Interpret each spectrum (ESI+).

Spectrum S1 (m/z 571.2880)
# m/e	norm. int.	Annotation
45.0323	91	C2H5O+
55.0525	49
79.0548	69	C6H7+
83.0090	62	C2H4NaO2+
123.0412	293	C5H8NaO2+
133.1010	70	C10H13+
142.0762	84
157.1005	999	C12H13+
158.1042	69
249.0877	359	C15H14NaO2+
Annotation?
Best ion formula, uncertain: C30H44NaO9+. This scan alone may not settle the call. Retention time: 4.0 min.
Structure candidates for C30H44O9 [M+Na]+, most likely first: 0.31 CC=C(C)C(=O)OC1C(C)=C2C(C1OC(=O)CCCCCCC)C(C)(OC(C)=O)CCC1(O)C(C)C(=O)OC21; 0.69 other

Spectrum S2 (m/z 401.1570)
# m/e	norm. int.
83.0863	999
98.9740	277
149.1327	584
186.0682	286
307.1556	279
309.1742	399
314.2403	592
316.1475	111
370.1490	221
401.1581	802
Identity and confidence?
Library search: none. No formula scored well. Small ions: 149.1327 C11H17+, 83.0863 C6H11+. Retention time: 1.8 min.

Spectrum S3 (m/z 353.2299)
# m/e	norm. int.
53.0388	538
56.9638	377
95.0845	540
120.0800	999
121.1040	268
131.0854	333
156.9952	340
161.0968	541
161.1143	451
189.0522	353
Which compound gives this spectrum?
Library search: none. No formula scored well. Small ions: 131.0854 C10H11+, 120.0800 C8H10N+, 53.0388 C4H5+. Commonly read as 120.0800 (phenylalanine immonium), though other structures fit. Retention time: 1.7 min.

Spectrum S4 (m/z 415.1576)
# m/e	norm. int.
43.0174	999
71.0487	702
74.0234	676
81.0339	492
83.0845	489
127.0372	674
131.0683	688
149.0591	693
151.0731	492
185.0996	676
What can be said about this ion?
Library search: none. No formula scored well. Small ions: 83.0845 C6H11+, 81.0339 C5H5O+, 74.0234 C2H4NO2+, 43.0174 C2H3O+. Retention time: 1.4 min.

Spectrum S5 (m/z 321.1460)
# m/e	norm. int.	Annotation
93.0688	73	C7H9+
187.1115	55	C13H15O+
200.0817	55
266.0879	62
289.1189	537	C18H18NaO2+ (CH4O lost)
290.1215	98
306.0517	50
306.1220	999	C18H19NaO3+•
307.1288	78	C18H20NaO3+ (CH2 lost)
321.1466	958	C19H22NaO3+ precursor
Best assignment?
Likely formula C19H22O3 ([M+Na]+, ion C19H22NaO3+). Another ion of the same compound would help confirm this. Retention time: 2.6 min.

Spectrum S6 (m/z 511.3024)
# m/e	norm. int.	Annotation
157.0973	109
188.0849	116
203.0302	112	C9H8NaO4+
359.1823	706
424.2573	91
454.2646	99
479.2778	319	C28H40NaO5+ (CH4O lost)
493.2923	710	C29H42NaO5+ (H2O lost)
494.2949	94
511.3037	999	C29H44NaO6+ precursor
Best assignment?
Best ion formula, uncertain: C29H44NaO6+. Retention time: 4.0 min.

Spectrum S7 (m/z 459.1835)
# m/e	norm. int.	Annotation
43.0170	910	C2H3O+
43.0531	666	C3H7+
95.0492	371	C6H7O+
97.0282	347	C5H5O2+
103.0378	395	C4H7O3+
107.0855	403	C8H11+
203.0528	446	C6H12NaO6+
208.0272	622
243.0463	342	C8H12NaO7+
289.0504	999	C9H14NaO9+
What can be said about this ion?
Likely formula C19H32O11 ([M+Na]+, ion C19H32NaO11+). This scan alone may not settle the call. Retention time: 1.3 min.

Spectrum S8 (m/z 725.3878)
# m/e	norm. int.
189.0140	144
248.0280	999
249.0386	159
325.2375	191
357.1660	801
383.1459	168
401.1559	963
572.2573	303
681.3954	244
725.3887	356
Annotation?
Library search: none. No formula scored well. Precursor loses CO2 to 681.3954. Retention time: 4.9 min.

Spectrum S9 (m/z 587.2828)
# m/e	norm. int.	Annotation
123.0404	149	C2H7N2O4+
195.0775	999	C12H9N3+•
196.0800	72
255.1030	106	C19H13N+•
283.0720	50	C15H11N2O4+
292.1256	48
295.1303	105
355.1483	46
443.1640	43	C31H23O3+
543.2345	47
What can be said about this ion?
Best ion formula, uncertain: C33H39N4O6+. This scan alone may not settle the call. Retention time: 4.0 min.

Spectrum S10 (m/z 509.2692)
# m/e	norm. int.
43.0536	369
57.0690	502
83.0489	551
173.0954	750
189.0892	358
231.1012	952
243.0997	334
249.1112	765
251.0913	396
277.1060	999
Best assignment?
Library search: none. No formula scored well. Small ions: 57.0690 C4H9+, 43.0536 C3H7+. Retention time: 2.6 min.

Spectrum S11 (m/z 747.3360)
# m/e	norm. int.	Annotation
107.0483	38
147.0437	999	C9H7O2+
151.0355	41	C6H8NaO3+
169.0250	308	C9H6NaO2+
247.0447	64	C9H11O8+
253.0458	61	C13H10NaO4+
297.0730	260
341.1719	149
385.1784	60
461.1184	86	C24H22NaO8+
Best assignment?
Best ion formula, uncertain: C40H52NaO12+. Another ion of the same compound would help confirm this. Retention time: 2.0 min.

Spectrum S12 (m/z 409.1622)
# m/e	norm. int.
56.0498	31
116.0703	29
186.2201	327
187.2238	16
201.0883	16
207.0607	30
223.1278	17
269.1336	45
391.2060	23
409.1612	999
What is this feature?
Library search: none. No formula scored well. Small ions: 116.0703 C5H10NO2+, 56.0498 C3H6N+. Retention time: 2.0 min.

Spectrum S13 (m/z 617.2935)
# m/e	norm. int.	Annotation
43.0172	512	C2H3O+
161.0959	707	C11H13O+
171.0802	999	C12H11O+
185.0964	830	C13H13O+
189.0916	972	C12H13O2+
203.1055	474	C13H15O2+
205.0862	374	C12H13O3+
231.1023	601	C14H15O3+
297.1097	720
341.1359	422
What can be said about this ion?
Best ion formula, uncertain: C31H46NaO11+. This scan alone may not settle the call. Retention time: 3.8 min.
Structure candidates for C31H46O11 [M+Na]+, most likely first: 0.12 COC1C(O)C(C)OC(OC2CC3CCC4C(CCC5(C)C(C6=CC(=O)OC6)CCC45O)C3(O)C(OC(C)=O)C2)C1O; 0.88 other

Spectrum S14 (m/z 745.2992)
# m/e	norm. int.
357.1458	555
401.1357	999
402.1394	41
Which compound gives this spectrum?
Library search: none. Candidate ion formulas, none certain: C43H46NaO10+ 0.18. Retention time: 3.7 min.

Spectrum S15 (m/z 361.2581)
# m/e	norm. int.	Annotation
93.0694	57	C7H9+
193.0492	124
223.2056	42	C15H27O+
269.2115	335	C16H29O3+ (C3H8O3 lost)
325.2373	704	C19H33O4+ (2 H2O lost)
343.2481	999	C19H35O5+ (H2O lost)
Which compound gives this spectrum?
Tentatively the lipid MG 16:1;O2 (C19H36O6, [M+H]+). Retention time: 2.1 min.

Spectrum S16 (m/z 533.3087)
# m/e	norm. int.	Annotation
67.0530	201	C5H7+
133.0997	363	C10H13+
145.0999	344	C11H13+
158.1073	204
173.1316	305	C13H17+
179.0697	205	C10H11O3+
183.1144	262
201.1275	666	C14H17O+
243.1375	358	C16H19O2+
283.1299	999
Identity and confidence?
Best ion formula, uncertain: C30H45O8+. This scan alone may not settle the call. Retention time: 4.0 min.

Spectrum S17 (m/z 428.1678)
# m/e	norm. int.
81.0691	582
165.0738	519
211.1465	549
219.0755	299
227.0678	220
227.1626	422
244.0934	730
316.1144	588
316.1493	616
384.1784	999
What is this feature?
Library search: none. No formula scored well. Precursor loses CO2 to 384.1784. Small ions: 81.0691 C6H9+. Retention time: 1.7 min.

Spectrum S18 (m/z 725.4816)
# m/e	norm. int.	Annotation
205.1927	25
309.2025	41	C16H30NaO4+
343.2481	33	C19H35O5+
365.2298	44
383.2397	371
384.2431	23
399.2744	24	C22H39O6+
417.2865	22
439.2655	226
725.4803	999	C38H70NaO11+ precursor
Identity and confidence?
Best ion formula, uncertain: C38H70NaO11+. Retention time: 4.2 min.
Structure candidates for C38H70O11 [M+Na]+, most likely first: 0.18 O=C(O)CCCCCCCCCCCCCCC(=O)OCC(CO)OC(=O)CCCCCCCCCCCCCCC(=O)OCC(O)CO (in silico); 0.82 other

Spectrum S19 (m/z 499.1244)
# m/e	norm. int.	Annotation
99.0267	76
157.1002	78	C12H13+
163.0388	665	C9H7O3+
181.0484	74	C9H9O4+
233.1521	114
271.1313	55	C17H19O3+
319.0819	182	C16H15O7+
413.2353	56
467.1369	66
499.1241	999	C25H23O11+ precursor
Annotation?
Best ion formula, uncertain: C25H23O11+. Retention time: 1.5 min.

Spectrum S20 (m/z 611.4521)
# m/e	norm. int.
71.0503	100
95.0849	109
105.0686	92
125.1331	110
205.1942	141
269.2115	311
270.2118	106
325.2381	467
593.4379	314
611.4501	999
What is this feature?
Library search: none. No formula scored well. Precursor loses H2O to 593.4379. Small ions: 125.1331 C9H17+, 95.0849 C7H11+. Retention time: 4.8 min.

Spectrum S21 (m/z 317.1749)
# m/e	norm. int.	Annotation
71.0857	87	C5H11+
85.0645	84	C5H9O+
199.0734	86
205.0505	84
215.1019	89
249.1127	138	C14H17O4+ (C5H8 lost)
257.1532	178	C17H21O2+ (C2H4O2 lost)
261.1130	83	C15H17O4+ (C4H8 lost)
273.1842	144	C18H25O2+ (CO2 lost)
317.1749	999	C19H25O4+ precursor
Annotation?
Likely formula C19H24O4 ([M+H]+, ion C19H25O4+). Retention time: 3.0 min.

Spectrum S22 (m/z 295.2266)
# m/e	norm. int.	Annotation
67.0537	663	C5H7+
69.0690	688	C5H9+
79.0536	667	C6H7+
81.0331	968	C5H5O+
81.0689	963	C6H9+
93.0693	867	C7H9+
109.1004	553	C8H13+
133.1016	638	C10H13+
151.1109	999	C10H15O+
277.2155	497	C18H29O2+ (H2O lost)
What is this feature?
Tentatively the lipid FA 18:3;O (C18H30O3, [M+H]+). Retention time: 3.2 min.

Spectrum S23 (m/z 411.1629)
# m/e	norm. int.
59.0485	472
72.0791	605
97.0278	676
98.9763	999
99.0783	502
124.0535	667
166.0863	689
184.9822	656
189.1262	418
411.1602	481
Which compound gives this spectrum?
Best ion formula, uncertain: C18H28NaO9+. Another ion of the same compound would help confirm this. Much of the strong signal is not assigned to this ion. Retention time: 1.3 min.

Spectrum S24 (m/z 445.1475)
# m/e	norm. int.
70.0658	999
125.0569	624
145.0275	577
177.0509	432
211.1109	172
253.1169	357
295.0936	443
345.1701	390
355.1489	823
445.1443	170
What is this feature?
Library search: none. No formula scored well. Small ions: 70.0658 C4H8N+. Commonly read as 70.0658 (proline immonium), though other structures fit. Retention time: 1.8 min.

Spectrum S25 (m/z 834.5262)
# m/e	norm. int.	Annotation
86.0954	799	C5H12N+
146.9810	678	C2H5NaO4P+
523.3392	755
525.3547	452
565.3842	494
605.4167	841
647.3334	317	C33H53NaO9P+
649.3454	256	C33H55NaO9P+
651.4573	999
729.4098	349
What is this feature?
Best ion formula, uncertain: C44H78NNaO10P+. Another ion of the same compound would help confirm this. Retention time: 4.7 min.

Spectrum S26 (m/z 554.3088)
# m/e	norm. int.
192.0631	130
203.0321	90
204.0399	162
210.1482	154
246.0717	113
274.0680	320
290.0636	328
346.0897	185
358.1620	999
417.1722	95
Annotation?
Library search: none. Candidate ion formulas, none certain: C23H50NNaO10P+ 0.77; C30H45NNaO7+ 0.08. Top candidate: [M+Na]+ of C23H50NO10P. Assuming C23H50NNaO10P+: fragments: 358.1620 C13H29NO8P+, 210.1482 C12H20NO2+, 204.0399 C5H12NNaO4P+. Retention time: 4.0 min.

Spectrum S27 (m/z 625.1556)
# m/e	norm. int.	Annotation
78.0456	33
145.0294	132
177.0544	337	C10H9O3+
185.0592	32
224.1038	31
287.0545	999	C15H11O6+
294.1191	30
Annotation?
Tentatively COc1cc(C=CC(=O)OCC2OC(Oc3cc(O)c4c(=O)cc(-c5ccc(O)c(O)c5)oc4c3)C(O)C(O)C2O)ccc1O or a related isomer (C31H28O14, [M+H]+). Class: Flavonoids. Retention time: 1.6 min.
Structure candidates for C31H28O14 [M+H]+, most likely first: 0.11 COc1cc(C=CC(=O)OCC2OC(Oc3cc(O)c4c(=O)cc(-c5ccc(O)c(O)c5)oc4c3)C(O)C(O)C2O)ccc1O; 0.89 other

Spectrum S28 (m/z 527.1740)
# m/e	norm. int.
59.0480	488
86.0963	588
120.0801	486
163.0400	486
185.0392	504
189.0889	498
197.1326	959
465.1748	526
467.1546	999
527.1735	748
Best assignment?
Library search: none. No formula scored well. Small ions: 120.0801 C8H10N+, 86.0963 C5H12N+, 59.0480 C3H7O+. Commonly read as 120.0801 (phenylalanine immonium), 86.0963 (leucine or isoleucine immonium), though other structures fit. Retention time: 1.4 min.

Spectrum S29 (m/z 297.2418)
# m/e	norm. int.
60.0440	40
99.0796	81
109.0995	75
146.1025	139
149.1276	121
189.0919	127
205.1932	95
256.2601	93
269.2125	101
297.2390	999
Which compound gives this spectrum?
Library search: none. No formula scored well. Small ions: 60.0440 C2H6NO+. Retention time: 3.9 min.

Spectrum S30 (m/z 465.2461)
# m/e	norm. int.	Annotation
59.9897	349
67.0536	999	C5H7+
69.0682	739
71.0848	688	C5H11+
81.0694	807	C6H9+
83.0865	376
97.1014	470	C7H13+
105.0677	499
109.1001	907	C8H13+
141.0140	993
Best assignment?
Likely formula C23H38O8 ([M+Na]+, ion C23H38NaO8+). This scan alone may not settle the call. Retention time: 4.6 min.
Structure candidates for C23H38O8 [M+Na]+, most likely first: 0.15 O=C(O)CCC(=O)OCC1COC(=O)CCCCCCCCCCCCCCC(=O)O1 (in silico); 0.85 other

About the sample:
Organism or sample type: Thapsia garganica
Preparation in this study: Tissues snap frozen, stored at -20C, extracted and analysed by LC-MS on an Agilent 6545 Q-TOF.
Title: Thapsia Chemical Defense
Keywords: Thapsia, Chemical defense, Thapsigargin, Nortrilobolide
